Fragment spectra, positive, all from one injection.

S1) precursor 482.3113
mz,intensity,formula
95.0856,47,C7H11+
99.0441,59,C5H7O2+
121.1014,100,C9H13+
139.0757,58,C8H11O2+
227.1431,88,C16H19O+
265.1589,61,C19H21O+
283.1695,55,
301.1801,61,
307.1695,86,
325.1799,98,
326.1835,46,
343.1906,78,
361.2012,73,
445.2586,61,
Identity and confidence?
Likely formula C26H40O7 ([M+NH4]+, ion C26H44NO7+). A better scan would help confirm this. It comes off at 3.4 min.

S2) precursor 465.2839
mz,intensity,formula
69.0703,25,C5H9+
93.0701,25,C7H9+
95.0856,43,C7H11+
99.0806,26,C6H11O+
107.0493,30,C7H7O+
107.0857,24,C8H11+
119.0858,28,C9H11+
121.1014,48,C9H13+
159.1171,25,C12H15+
180.1021,27,
207.0291,100,C10H7O5+
225.0760,29,C11H13O5+
239.0553,46,C11H11O6+
410.2408,26,
Which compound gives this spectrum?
Tentative composition C26H41O7+. A better scan would help confirm this. It comes off at 3.4 min.

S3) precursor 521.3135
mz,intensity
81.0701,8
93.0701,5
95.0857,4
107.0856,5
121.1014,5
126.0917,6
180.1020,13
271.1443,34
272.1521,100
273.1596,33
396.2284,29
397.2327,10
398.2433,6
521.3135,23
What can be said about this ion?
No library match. No formula scored well. By mass alone: 126.0917 C7H12NO+, 121.1014 C9H13+, 107.0856 C8H11+, 81.0701 C6H9+. It comes off at 3.4 min.

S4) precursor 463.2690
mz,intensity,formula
99.0442,56,C5H7O2+
107.0857,57,C8H11+
121.1015,55,C9H13+
127.0757,63,C7H11O2+
133.1016,56,C10H13+
161.0963,57,C11H13O+
175.0758,100,C11H11O2+
177.0913,81,C11H13O2+
191.1071,62,C12H15O2+
227.1430,86,C16H19O+
307.1694,95,
325.1797,66,
409.2372,65,C26H33O4+
427.2478,61,C26H35O5+
What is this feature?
Tentative composition C26H39O7+. It comes off at 3.4 min.

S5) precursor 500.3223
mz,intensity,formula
99.0442,32,C5H7O2+
107.0856,22,C8H11+
133.1016,23,C10H13+
180.1023,55,C10H14NO2+
191.1433,27,C13H19O+
351.2321,24,C24H31O2+
365.2478,21,C25H33O2+
369.2424,33,C24H33O3+
383.2587,36,C25H35O3+
387.2541,29,C24H35O4+
393.2430,36,
411.2534,100,C26H35O4+
412.2569,32,
429.2640,61,C26H37O5+
Which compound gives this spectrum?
Tentative composition C26H46NO8+. It comes off at 3.4 min.

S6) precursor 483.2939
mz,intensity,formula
95.0857,30,C7H11+
107.0858,27,C8H11+
109.1015,28,C8H13+
119.0857,22,C9H11+
121.1014,32,C9H13+
126.0916,17,
133.1017,19,C10H13+
145.1018,17,C11H13+
147.1169,23,C11H15+
157.1012,17,C12H13+
163.1120,17,C11H15O+
180.1025,100,
298.1444,23,
303.0870,46,
Annotation?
Tentative composition C26H43O8+. This ion alone may not settle the call. It comes off at 3.5 min.

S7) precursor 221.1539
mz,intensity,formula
81.0701,13,C6H9+
90.9767,17,
93.0700,28,C7H9+
105.0700,17,C8H9+
119.0858,16,C9H11+
123.0808,19,C8H11O+
135.1172,14,C10H15+
161.1325,15,C12H17+
162.0914,100,
175.1487,18,C13H19+
180.1023,56,
185.1332,15,C14H17+
203.1435,29,C14H19O+
221.1539,44,precursor
Which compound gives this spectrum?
Ion formula C14H21O2+; adduct and structure open. It comes off at 3.5 min.

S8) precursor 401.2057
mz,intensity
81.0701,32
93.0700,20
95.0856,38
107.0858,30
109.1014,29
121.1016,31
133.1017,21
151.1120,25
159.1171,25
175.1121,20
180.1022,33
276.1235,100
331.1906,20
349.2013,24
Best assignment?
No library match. No formula scored well. By mass alone: 159.1171 C12H15+, 151.1120 C10H15O+, 133.1017 C10H13+, 121.1016 C9H13+, 109.1014 C8H13+, 107.0858 C8H11+, 95.0856 C7H11+, 93.0700 C7H9+, 81.0701 C6H9+. It comes off at 3.5 min.

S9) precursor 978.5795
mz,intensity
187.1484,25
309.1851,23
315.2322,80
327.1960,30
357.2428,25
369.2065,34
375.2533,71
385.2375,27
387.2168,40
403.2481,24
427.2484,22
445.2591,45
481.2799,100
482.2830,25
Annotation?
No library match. No formula scored well. It comes off at 3.5 min.

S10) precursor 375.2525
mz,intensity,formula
81.0702,49,C6H9+
88.0758,44,
95.0857,58,C7H11+
109.1014,53,C8H13+
135.1172,55,C10H15+
145.1013,43,C11H13+
173.1331,55,C13H17+
233.1538,46,C15H21O2+
248.1107,47,
252.1233,54,
259.1693,56,C17H23O2+
305.1745,45,C18H25O4+
315.2322,100,C21H31O2+
375.2524,57,precursor
What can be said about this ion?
Tentative composition C23H35O4+. It comes off at 3.5 min.

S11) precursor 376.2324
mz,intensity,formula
81.0701,19,C6H9+
107.0858,20,C8H11+
126.0916,21,
153.0913,19,C9H13O2+
219.1383,38,
232.0973,32,
237.1488,38,
252.1232,100,
255.1593,51,C14H23O4+
259.1696,28,C17H23O2+
277.1801,29,C17H25O3+
301.1652,19,C15H25O6+
325.1652,20,
343.1755,28,
Annotation?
Tentative composition C18H34NO7+. A better scan would help confirm this. It comes off at 3.5 min.

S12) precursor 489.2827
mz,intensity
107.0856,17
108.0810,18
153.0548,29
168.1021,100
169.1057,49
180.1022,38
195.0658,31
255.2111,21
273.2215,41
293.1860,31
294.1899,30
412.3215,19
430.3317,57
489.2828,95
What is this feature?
Tentative composition C26H42NaO7+. This ion alone may not settle the call. It comes off at 3.5 min.

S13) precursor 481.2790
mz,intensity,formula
95.0856,52,C7H11+
119.0858,47,C9H11+
145.1015,60,C11H13+
157.1013,44,C12H13+
159.1171,54,C12H15+
171.1171,55,C13H15+
180.1022,63,
187.1486,65,C14H19+
243.1382,52,C16H19O2+
273.1848,46,C18H25O2+
309.1853,42,
315.2321,100,C21H31O2+
327.1960,50,
375.2534,49,C23H35O4+
Identity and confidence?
Tentative composition C26H41O8+. A better scan would help confirm this. It comes off at 3.5 min.

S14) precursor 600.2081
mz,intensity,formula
137.0600,14,C8H9O2+
149.0602,74,C9H9O2+
161.0597,43,C10H9O2+
180.1023,28,C10H14NO2+
195.0658,70,C10H11O4+
203.0706,37,C12H11O3+
223.0605,24,C11H11O5+
301.1072,84,C17H17O5+
311.0910,16,C18H15O5+
327.0867,49,C18H15O6+
329.1021,100,C18H17O6+
330.1054,17,
353.1023,16,C20H17O6+
547.1616,29,C30H27O10+
Annotation?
Tentative composition C30H34NO12+. It comes off at 3.6 min.

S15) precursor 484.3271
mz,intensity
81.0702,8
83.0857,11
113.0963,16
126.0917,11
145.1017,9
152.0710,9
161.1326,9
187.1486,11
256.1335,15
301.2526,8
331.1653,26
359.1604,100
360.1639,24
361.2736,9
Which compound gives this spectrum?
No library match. No formula scored well. By mass alone: 161.1326 C12H17+, 152.0710 C8H10NO2+, 145.1017 C11H13+, 126.0917 C7H12NO+, 113.0963 C7H13O+, 83.0857 C6H11+, 81.0702 C6H9+. It comes off at 3.6 min.

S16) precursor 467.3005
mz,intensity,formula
81.0701,33,C6H9+
85.0649,100,C5H9O+
95.0856,41,C7H11+
99.0441,38,C5H7O2+
99.0805,50,C6H11O+
107.0857,32,C8H11+
109.1014,28,C8H13+
111.0806,44,C7H11O+
119.0857,32,C9H11+
121.1014,34,C9H13+
133.1015,30,C10H13+
145.1014,31,C11H13+
171.1171,27,C13H15+
173.1329,27,C13H17+
Which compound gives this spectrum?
Tentative composition C26H43O7+. It comes off at 3.6 min.
Possible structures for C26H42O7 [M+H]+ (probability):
Virescenoside Q, C=CC1(C)CCC2C(=CCC3C(C)(COC4OC(CO)C(O)C(O)C4O)C(O)CCC23C)C1 0.20
something else 0.80

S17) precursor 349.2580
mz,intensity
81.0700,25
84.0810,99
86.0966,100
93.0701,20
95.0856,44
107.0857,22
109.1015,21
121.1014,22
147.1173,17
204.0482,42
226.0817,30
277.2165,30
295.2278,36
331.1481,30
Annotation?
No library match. No formula scored well. By mass alone: 147.1173 C11H15+, 121.1014 C9H13+, 109.1015 C8H13+, 107.0857 C8H11+, 95.0856 C7H11+, 93.0701 C7H9+, 86.0966 C5H12N+, 84.0810 C5H10N+, 81.0700 C6H9+. It comes off at 3.6 min.

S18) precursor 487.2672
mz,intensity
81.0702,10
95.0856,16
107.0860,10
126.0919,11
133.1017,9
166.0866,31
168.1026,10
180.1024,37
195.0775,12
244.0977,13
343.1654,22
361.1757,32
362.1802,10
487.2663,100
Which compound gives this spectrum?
Ion formula C26H40NaO7+; adduct and structure open. This ion alone may not settle the call. Some main peaks are unassigned, so the spectrum may be mixed. It comes off at 3.6 min.

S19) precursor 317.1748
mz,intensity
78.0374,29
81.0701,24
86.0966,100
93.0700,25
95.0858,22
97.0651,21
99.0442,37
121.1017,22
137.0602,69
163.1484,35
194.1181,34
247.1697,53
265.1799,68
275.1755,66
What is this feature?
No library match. No formula scored well. By mass alone: 163.1484 C12H19+, 137.0602 C8H9O2+, 121.1017 C9H13+, 99.0442 C5H7O2+, 97.0651 C6H9O+, 95.0858 C7H11+, 93.0700 C7H9+, 86.0966 C5H12N+, 81.0701 C6H9+. It comes off at 3.6 min.

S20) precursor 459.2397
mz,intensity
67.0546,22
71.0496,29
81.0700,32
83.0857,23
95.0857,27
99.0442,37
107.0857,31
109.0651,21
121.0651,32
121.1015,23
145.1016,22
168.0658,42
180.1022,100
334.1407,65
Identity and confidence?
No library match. No formula scored well. By mass alone: 168.0658 C8H10NO3+, 145.1016 C11H13+, 121.1015 C9H13+, 121.0651 C8H9O+, 109.0651 C7H9O+, 107.0857 C8H11+, 99.0442 C5H7O2+, 95.0857 C7H11+, 83.0857 C6H11+, 81.0700 C6H9+, 71.0496 C4H7O+, 67.0546 C5H7+. It comes off at 3.7 min.

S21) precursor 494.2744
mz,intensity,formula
71.0494,29,C4H7O+
81.0700,25,C6H9+
99.0442,88,C5H7O2+
205.1226,23,C13H17O2+
245.1539,24,C16H21O2+
267.1382,23,C18H19O2+
287.1642,28,C18H23O3+
304.1911,24,C18H26NO3+
398.3424,74,
414.3367,35,
416.3530,38,
459.2382,72,C26H35O7+
477.2488,100,C26H37O8+
478.2521,30,
Best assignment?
Tentative composition C26H40NO8+. This ion alone may not settle the call. It comes off at 3.7 min.

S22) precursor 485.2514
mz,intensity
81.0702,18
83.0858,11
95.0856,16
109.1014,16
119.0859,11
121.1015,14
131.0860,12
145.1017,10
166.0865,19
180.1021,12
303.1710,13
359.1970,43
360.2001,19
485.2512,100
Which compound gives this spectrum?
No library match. No formula scored well. By mass alone: 145.1017 C11H13+, 131.0860 C10H11+, 121.1015 C9H13+, 119.0859 C9H11+, 109.1014 C8H13+, 95.0856 C7H11+, 83.0858 C6H11+, 81.0702 C6H9+. It comes off at 3.7 min.

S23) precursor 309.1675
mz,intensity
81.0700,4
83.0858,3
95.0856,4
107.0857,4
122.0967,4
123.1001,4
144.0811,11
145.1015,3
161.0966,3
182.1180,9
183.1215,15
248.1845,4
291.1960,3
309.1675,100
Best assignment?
Ion formula C15H26NaO5+; adduct and structure open. This ion alone may not settle the call. It comes off at 3.8 min.

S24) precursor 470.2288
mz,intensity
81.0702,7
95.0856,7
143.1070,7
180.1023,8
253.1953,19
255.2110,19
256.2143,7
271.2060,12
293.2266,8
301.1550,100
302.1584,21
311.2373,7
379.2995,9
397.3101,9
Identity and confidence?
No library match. Formula candidates: C25H32N3O6+ (84% of fragment height). By mass alone: 143.1070 C8H15O2+, 95.0856 C7H11+, 81.0702 C6H9+. It comes off at 3.8 min.

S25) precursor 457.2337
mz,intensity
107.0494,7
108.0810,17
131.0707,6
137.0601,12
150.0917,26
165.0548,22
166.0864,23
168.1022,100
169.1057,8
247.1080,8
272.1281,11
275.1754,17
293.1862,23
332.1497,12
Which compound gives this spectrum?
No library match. Formula candidates: C25H33N2O6+ (96% of fragment height). If C25H33N2O6+: fragments: 332.1497 C18H22NO5+, 293.1862 C16H25N2O3+, 275.1754 C16H23N2O2+, 272.1281 C16H18NO3+, 247.1080 C13H15N2O3+, 168.1022 C9H14NO2+, 166.0864 C9H12NO2+, 165.0548 C9H9O3+, 150.0917 C9H12NO+, 137.0601 C8H9O2+, 131.0707 C6H11O3+, 108.0810 C7H10N+, 107.0494 C7H7O+. It comes off at 3.8 min.

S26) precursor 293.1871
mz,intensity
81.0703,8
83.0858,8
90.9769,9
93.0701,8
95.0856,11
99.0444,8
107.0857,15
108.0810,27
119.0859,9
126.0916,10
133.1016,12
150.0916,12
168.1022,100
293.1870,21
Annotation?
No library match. Formula candidates: C16H25N2O3+ (92% of fragment height). If right, neutral C16H24N2O3, [M+H]+. If C16H25N2O3+: fragments: 168.1022 C9H14NO2+, 150.0916 C9H12NO+, 133.1016 C10H13+, 126.0916 C7H12NO+, 119.0859 C9H11+, 108.0810 C7H10N+, 107.0857 C8H11+, 99.0444 C5H7O2+, 95.0856 C7H11+, 93.0701 C7H9+, 83.0858 C6H11+, 81.0703 C6H9+. It comes off at 3.8 min.

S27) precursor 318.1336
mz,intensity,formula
58.0657,7,C3H8N+
81.0701,5,C6H9+
83.0858,4,C6H11+
91.0543,21,C7H7+
126.0919,8,C7H12NO+
134.0968,15,C9H12N+
137.0602,4,C8H9O2+
143.0496,4,C10H7O+
176.1074,8,C11H14NO+
194.1181,100,C11H16NO2+
195.1216,4,
201.0552,44,C12H9O3+
202.0587,5,
228.2326,12,
What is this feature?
Tentative composition C17H20NO5+. It comes off at 3.8 min.

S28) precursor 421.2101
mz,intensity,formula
67.0546,10,C5H7+
71.0859,6,C5H11+
81.0701,18,C6H9+
95.0856,6,C7H11+
109.1013,7,C8H13+
123.1171,16,C9H15+
125.0964,9,C8H13O+
148.0735,10,C7H11NNaO+
155.1069,15,C9H15O2+
173.1176,22,C9H17O3+
189.1128,8,C9H17O4+
215.1644,11,C12H23O3+
277.2163,19,
421.2100,100,precursor
Identity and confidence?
Likely formula C23H30N2O4 ([M+Na]+, ion C23H30N2NaO4+). This ion alone may not settle the call. It comes off at 3.8 min.

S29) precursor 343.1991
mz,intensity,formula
81.0701,20,C6H9+
89.0598,24,
93.0700,9,C7H9+
95.0856,18,C7H11+
107.0857,10,C8H11+
109.1014,15,C8H13+
121.1016,10,C9H13+
133.0862,16,
133.1016,12,C10H13+
148.0736,13,C7H11NNaO+
273.1848,19,C18H25O2+
291.1957,13,C18H27O3+
327.2017,9,
343.1994,100,precursor
What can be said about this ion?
Tentative composition C18H28N2NaO3+. This ion alone may not settle the call. It comes off at 3.8 min.

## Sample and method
Organism or sample type: Homo sapiens
Acquired on: Q Exactive
Preparation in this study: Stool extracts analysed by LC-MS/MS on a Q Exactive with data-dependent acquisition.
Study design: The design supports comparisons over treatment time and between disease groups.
Clinical group: inflammatory bowel disease
Time: week 2
Material: feces
Title: Untargeted Metabolomics Samples UCSD
Repository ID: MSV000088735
